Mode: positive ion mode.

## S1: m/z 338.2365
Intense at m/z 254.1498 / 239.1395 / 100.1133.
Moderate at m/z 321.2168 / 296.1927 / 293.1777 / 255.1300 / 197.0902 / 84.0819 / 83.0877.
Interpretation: Neutral losses: C2H7N to 293.1777. No formula scored well. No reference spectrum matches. Retention time: 7 s.

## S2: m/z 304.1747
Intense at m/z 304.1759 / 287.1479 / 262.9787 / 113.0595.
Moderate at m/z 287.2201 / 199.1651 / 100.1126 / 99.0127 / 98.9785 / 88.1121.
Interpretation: [M+NH4]+ of C14H22O6; a weak lead is C=C(C)C(=O)OCCOCCOCCOC(=O)C(=C)C or something close to it. Retention time: 10 s.
Peak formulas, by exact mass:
304.1759 C14H26NO6+ precursor
287.1479 C14H23O6+
113.0595 C6H9O2+
Possible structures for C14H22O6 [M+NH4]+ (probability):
0.41 C=C(C)C(=O)OCCOCCOCCOC(=O)C(=C)C
0.59 none of these

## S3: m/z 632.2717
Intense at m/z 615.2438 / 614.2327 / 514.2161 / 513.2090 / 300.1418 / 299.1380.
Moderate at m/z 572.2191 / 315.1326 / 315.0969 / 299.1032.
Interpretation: Tentative composition C33H38N5O8+. Another ion of the same compound would help confirm this. Retention time: 21 s.
Peak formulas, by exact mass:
615.2438 C33H35N4O8+
614.2327 C33H34N4O8+•
514.2161 C26H32N3O8+
513.2090 C26H31N3O8+•
315.1326 C17H19N2O4+
315.0969 C16H15N2O5+
299.1380 C17H19N2O3+
299.1032 C16H15N2O4+

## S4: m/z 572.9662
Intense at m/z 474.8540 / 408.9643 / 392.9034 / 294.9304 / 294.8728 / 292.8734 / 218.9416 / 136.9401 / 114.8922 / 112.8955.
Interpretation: Reads as inorganic or metal-containing ion. Retention time: 23 s.

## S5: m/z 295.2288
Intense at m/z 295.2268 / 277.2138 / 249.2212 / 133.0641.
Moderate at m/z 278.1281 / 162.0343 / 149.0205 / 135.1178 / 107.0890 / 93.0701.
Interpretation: By mass alone: 93.0701 C7H9+. No formula scored well. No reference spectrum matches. Retention time: 32 s.

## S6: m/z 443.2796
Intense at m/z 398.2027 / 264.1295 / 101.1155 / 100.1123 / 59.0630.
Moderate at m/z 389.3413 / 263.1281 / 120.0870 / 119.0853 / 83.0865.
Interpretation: By mass alone: 119.0853 C9H11+, 100.1123 C6H14N+, 83.0865 C6H11+. No formula scored well. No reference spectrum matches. Retention time: 58 s.

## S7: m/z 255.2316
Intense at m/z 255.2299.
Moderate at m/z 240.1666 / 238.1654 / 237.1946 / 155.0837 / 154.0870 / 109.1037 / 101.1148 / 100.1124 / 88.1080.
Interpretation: Tentative composition C16H31O2+. Retention time: 70 s.

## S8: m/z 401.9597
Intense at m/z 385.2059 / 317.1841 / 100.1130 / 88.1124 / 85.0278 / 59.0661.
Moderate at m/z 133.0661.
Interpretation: By mass alone: 100.1130 C6H14N+, 88.1124 C5H14N+, 85.0278 C4H5O2+. No formula scored well. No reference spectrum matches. Retention time: 89 s.

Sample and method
Organism or sample type: Homo sapiens
Treatment: peak exercise
Method: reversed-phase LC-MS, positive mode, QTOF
Material: plasma
Clinical group: scleroderma, high risk, normal pulmonary pressures
Dataset: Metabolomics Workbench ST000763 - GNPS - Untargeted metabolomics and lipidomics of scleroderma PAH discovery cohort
